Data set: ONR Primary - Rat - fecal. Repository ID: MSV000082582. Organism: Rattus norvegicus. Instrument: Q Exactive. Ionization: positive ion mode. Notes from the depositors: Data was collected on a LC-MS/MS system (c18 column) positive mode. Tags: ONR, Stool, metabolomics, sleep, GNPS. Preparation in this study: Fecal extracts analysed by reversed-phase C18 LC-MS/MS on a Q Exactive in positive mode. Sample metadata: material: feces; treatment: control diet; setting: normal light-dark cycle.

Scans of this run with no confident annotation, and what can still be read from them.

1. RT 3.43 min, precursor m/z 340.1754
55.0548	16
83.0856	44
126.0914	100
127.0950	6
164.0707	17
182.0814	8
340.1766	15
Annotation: Ion formula probably C17H26NO6+. A better scan would help confirm this.
Peaks:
55.0548 = C4H7+
83.0856 = C6H11+
126.0914 = C7H12NO+
164.0707 = C9H10NO2+
182.0814 = C9H12NO3+
340.1766 = C17H26NO6+ precursor

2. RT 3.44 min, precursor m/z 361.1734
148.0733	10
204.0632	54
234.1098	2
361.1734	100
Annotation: Ion formula probably C17H26N2NaO5+. A better scan would help confirm this.
Peaks:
148.0733 = C7H11NNaO+
204.0632 = C9H11NNaO3+
361.1734 = C17H26N2NaO5+ precursor

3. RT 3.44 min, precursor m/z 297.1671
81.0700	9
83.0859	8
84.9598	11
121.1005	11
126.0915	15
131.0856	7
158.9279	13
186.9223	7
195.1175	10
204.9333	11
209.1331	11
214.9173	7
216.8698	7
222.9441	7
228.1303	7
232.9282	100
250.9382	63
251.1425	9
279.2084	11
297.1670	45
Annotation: Reads as inorganic or metal-containing ion.

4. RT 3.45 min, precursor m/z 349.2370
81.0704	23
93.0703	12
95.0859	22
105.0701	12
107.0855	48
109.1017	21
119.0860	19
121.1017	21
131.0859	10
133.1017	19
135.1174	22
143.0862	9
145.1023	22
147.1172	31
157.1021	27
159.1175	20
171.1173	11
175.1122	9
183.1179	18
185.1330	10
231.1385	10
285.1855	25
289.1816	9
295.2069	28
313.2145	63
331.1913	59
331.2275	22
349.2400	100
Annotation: Neutral losses: H2O to 331.2275, 3 H2O to 295.2069. Fragments with one fitting formula: 171.1173 C13H15+, 159.1175 C12H15+, 147.1172 C11H15+, 143.0862 C11H11+, 135.1174 C10H15+, 133.1017 C10H13+, 131.0859 C10H11+, 121.1017 C9H13+, 119.0860 C9H11+, 109.1017 C8H13+, 107.0855 C8H11+, 105.0701 C8H9+, 95.0859 C7H11+, 93.0703 C7H9+, 81.0704 C6H9+.

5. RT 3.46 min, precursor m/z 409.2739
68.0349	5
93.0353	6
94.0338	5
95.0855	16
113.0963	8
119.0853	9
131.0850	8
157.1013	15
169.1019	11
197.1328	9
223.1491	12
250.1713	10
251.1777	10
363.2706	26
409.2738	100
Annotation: Ion formula probably C27H37O3+.
Peaks:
95.0855 = C7H11+
113.0963 = C7H13O+
119.0853 = C9H11+
131.0850 = C10H11+
157.1013 = C12H13+
169.1019 = C13H13+
197.1328 = C15H17+
223.1491 = C17H19+
250.1713 = C19H22+•
409.2738 = C27H37O3+ precursor
Ranked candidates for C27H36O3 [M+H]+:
Spiculoic acid A, CCC1=CC(C=Cc2ccccc2)(CC)C(CC)(C(=O)O)C2C(CC)C(=O)C(C)C12 13%
CC(O)C1=CCC(C)(C2CC3(C)C(O)CCC3C3CCC4=CC(=O)CCC4=C32)C=C1 7%
CC1(O)C(=O)C2(C)CCC3C(CC=C4CC(O)CCC43C)C2CC1c1ccccc1 6%
none of these 74%

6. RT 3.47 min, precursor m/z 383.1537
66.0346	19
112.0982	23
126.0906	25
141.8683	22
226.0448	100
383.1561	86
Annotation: Fragments with one fitting formula: 66.0346 C4H4N+. Ranked ion formulas (unconfirmed): C20H23N4O2S+, score 0.28.

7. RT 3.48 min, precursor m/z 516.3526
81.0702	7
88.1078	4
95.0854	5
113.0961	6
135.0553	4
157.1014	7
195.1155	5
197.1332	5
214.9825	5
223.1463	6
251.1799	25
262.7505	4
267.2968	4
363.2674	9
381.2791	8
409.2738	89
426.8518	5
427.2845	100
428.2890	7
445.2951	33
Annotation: Ion C27H50NO8+, likely [M+NH4]+ of C27H46O8; structure open.
Peaks:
81.0702 = C6H9+
95.0854 = C7H11+
113.0961 = C7H13O+
157.1014 = C12H13+
197.1332 = C15H17+
251.1799 = C19H23+
381.2791 = C26H37O2+
427.2845 = C27H39O4+ (loss of H11NO4)
445.2951 = C27H41O5+ (loss of H9NO3)

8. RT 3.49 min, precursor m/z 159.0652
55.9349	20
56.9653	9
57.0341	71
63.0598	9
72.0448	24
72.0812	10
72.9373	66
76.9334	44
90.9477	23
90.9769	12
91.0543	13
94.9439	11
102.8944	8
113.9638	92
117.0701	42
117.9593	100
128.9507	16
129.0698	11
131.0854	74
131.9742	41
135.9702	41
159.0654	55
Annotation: Ion formula probably C7H11O4+. A better scan would help confirm this.

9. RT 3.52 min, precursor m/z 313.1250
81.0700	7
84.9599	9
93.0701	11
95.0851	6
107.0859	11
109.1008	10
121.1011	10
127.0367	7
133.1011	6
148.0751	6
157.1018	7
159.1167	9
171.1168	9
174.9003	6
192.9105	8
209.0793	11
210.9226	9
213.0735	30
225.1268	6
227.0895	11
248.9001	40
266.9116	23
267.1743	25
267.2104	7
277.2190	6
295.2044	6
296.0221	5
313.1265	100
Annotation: Ion formula probably C13H22NaO7+. The call may need more than this one scan.

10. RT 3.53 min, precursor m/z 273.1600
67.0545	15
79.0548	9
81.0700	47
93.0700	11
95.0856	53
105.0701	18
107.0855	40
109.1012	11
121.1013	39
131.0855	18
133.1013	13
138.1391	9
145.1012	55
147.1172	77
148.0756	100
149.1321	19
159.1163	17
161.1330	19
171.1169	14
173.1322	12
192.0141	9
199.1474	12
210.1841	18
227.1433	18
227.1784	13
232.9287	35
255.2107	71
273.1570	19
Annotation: Fragments with one fitting formula: 173.1322 C13H17+, 171.1169 C13H15+, 161.1330 C12H17+, 159.1163 C12H15+, 149.1321 C11H17+, 147.1172 C11H15+, 145.1012 C11H13+, 133.1013 C10H13+, 131.0855 C10H11+, 121.1013 C9H13+, 109.1012 C8H13+, 107.0855 C8H11+, 105.0701 C8H9+, 95.0856 C7H11+, 93.0700 C7H9+, 81.0700 C6H9+, 79.0548 C6H7+, 67.0545 C5H7+.

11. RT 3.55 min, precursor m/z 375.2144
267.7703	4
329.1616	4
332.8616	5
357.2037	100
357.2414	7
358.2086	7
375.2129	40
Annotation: [M+Na]+ of C20H32O5; a weak lead is Prostaglandin E2, CCCCCC(O)C=CC1C(O)CC(=O)C1CC=CCCCC(=O)O or something close to it.
Peaks:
357.2037 = C20H30NaO4+ (loss of H2O)
375.2129 = C20H32NaO5+ precursor
Ranked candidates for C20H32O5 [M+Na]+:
Prostaglandin E2, CCCCCC(O)C=CC1C(O)CC(=O)C1CC=CCCCC(=O)O 43%
PGI2, CCCCCC(O)C=CC1C(O)CC2OC(=CCCCC(=O)O)CC21 28%
Prostaglandin H2, CCCCCC(O)C=CC1C2CC(OO2)C1CC=CCCCC(=O)O 10%
none of these 19%

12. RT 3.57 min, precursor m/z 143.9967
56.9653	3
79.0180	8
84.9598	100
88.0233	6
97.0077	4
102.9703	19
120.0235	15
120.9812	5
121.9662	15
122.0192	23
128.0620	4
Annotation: Reads as inorganic or metal-containing ion. A better scan would help confirm this.

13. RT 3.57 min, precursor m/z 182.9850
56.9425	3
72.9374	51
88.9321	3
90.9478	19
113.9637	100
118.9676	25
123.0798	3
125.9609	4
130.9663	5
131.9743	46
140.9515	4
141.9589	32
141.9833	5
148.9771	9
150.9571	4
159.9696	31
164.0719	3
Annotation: Reads as inorganic or metal-containing ion.

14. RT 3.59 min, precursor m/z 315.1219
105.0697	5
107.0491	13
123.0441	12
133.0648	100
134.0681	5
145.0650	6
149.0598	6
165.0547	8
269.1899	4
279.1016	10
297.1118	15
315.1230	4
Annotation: [M+H]+ of C18H18O5; a weak lead is 6-Hydroxyenterolactone, O=C1OCC(Cc2cccc(O)c2)C1Cc1cc(O)ccc1O or something close to it. Likely class: Furanoid lignans.
Peaks:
105.0697 = C8H9+
107.0491 = C7H7O+
123.0441 = C7H7O2+
133.0648 = C9H9O+
145.0650 = C10H9O+
149.0598 = C9H9O2+
165.0547 = C9H9O3+
279.1016 = C18H15O3+ (loss of 2 H2O)
297.1118 = C18H17O4+ (loss of H2O)
315.1230 = C18H19O5+ precursor
Ranked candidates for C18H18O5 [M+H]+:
5-Hydroxyenterolactone, O=C1OCC(Cc2cccc(O)c2)C1Cc1cc(O)cc(O)c1 26%
4'-Hydroxyenterolactone, O=C1OCC(Cc2ccc(O)c(O)c2)C1Cc1cccc(O)c1 10%
4-Hydroxyenterolactone, O=C1OCC(Cc2cccc(O)c2)C1Cc1ccc(O)c(O)c1 8%
6'-Hydroxyenterolactone, O=C1OCC(Cc2cc(O)ccc2O)C1Cc1cccc(O)c1 4%
6-Hydroxyenterolactone, O=C1OCC(Cc2cccc(O)c2)C1Cc1cc(O)ccc1O 4%
none of these 48%

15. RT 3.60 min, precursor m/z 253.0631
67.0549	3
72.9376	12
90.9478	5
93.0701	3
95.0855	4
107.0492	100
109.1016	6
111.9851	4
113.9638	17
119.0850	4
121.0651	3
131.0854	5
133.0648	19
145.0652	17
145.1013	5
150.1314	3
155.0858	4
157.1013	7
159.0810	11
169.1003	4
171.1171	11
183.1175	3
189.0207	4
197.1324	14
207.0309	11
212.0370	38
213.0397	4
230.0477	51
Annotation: Fragments with one fitting formula: 157.1013 C12H13+, 131.0854 C10H11+, 109.1016 C8H13+, 107.0492 C7H7O+.

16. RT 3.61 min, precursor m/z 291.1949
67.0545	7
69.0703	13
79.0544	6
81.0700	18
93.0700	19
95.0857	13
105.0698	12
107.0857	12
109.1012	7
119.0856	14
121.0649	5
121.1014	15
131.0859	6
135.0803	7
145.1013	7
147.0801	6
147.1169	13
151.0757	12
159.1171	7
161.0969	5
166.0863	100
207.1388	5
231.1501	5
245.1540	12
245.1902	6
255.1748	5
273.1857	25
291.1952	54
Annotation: The ion is C18H27O3+.
Peaks:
67.0545 = C5H7+
69.0703 = C5H9+
79.0544 = C6H7+
81.0700 = C6H9+
93.0700 = C7H9+
95.0857 = C7H11+
105.0698 = C8H9+
107.0857 = C8H11+
109.1012 = C8H13+
119.0856 = C9H11+
121.0649 = C8H9O+
121.1014 = C9H13+
131.0859 = C10H11+
135.0803 = C9H11O+
145.1013 = C11H13+
147.0801 = C10H11O+
147.1169 = C11H15+
151.0757 = C9H11O2+
159.1171 = C12H15+
161.0969 = C11H13O+
207.1388 = C13H19O2+ (loss of C5H8O)
245.1540 = C16H21O2+ (loss of C2H6O)
245.1902 = C17H25O+ (loss of CH2O2)
255.1748 = C18H23O+ (loss of 2 H2O)
273.1857 = C18H25O2+ (loss of H2O)
291.1952 = C18H27O3+ precursor

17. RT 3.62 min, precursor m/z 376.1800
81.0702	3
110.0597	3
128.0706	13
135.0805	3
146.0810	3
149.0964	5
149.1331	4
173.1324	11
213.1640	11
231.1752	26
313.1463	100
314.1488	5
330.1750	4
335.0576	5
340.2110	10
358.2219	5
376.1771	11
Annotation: Fragments with one fitting formula: 173.1324 C13H17+, 128.0706 C6H10NO2+. Ranked ion formulas (unconfirmed): C17H30NO6S+, score 0.35.

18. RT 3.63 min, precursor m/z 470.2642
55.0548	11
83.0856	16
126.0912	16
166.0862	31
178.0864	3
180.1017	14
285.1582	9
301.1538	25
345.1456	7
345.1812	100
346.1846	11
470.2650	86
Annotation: Ion formula probably C26H36N3O5+. May be an in-source fragment.
Peaks:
55.0548 = C4H7+
83.0856 = C6H11+
126.0912 = C7H12NO+
166.0862 = C9H12NO2+
180.1017 = C10H14NO2+
301.1538 = C17H21N2O3+
345.1456 = C18H21N2O5+
345.1812 = C19H25N2O4+
470.2650 = C26H36N3O5+ precursor

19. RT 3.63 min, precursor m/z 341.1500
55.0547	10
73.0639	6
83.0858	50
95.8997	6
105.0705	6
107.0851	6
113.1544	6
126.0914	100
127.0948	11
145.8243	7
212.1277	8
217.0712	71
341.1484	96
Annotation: Fragments with one fitting formula: 126.0914 C7H12NO+, 107.0851 C8H11+, 105.0705 C8H9+, 83.0858 C6H11+, 55.0547 C4H7+.
